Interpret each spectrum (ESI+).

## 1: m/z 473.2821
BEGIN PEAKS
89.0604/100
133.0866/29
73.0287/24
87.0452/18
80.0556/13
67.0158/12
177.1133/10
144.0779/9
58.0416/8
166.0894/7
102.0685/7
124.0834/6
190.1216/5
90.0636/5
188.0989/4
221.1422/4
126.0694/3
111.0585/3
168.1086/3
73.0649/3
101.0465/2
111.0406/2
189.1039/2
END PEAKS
No formula scored well. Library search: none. Eluted at 763 s.

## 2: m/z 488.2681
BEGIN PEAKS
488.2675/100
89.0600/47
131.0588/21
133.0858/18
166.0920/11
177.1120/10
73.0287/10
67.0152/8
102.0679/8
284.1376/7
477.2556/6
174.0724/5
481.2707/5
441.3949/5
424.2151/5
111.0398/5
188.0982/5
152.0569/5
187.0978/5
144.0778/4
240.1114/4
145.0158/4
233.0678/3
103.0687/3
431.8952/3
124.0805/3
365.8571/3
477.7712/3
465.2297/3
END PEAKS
No formula scored well. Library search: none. Eluted at 765 s.

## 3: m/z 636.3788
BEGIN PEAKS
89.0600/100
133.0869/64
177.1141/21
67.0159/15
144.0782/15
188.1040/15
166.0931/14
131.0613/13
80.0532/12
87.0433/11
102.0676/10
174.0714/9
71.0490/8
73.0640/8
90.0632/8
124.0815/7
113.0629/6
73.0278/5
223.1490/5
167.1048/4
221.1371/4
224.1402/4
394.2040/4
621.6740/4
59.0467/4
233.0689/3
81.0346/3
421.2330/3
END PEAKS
No formula scored well. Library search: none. Eluted at 766 s.

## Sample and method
Source: Mus musculus
MS platform: 6545 Q-TOF LC/MS
Preparation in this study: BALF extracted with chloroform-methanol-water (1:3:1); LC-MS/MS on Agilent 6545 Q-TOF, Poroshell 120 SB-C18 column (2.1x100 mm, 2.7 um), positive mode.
Sample: treatment: untreated; health: healthy; material: bronchoalveolar lavage fluid; latitude and longitude as deposited: 40.00 N, 83.02 W; extract: chloroform-methanol-water (1:3:1)
Data set: Metadata upload MSV000089900 -GNPS - Untargeted metabolomics of mice BALF (treatment of ARDS with engineered EVs) (POSITIVE mode)
Keywords: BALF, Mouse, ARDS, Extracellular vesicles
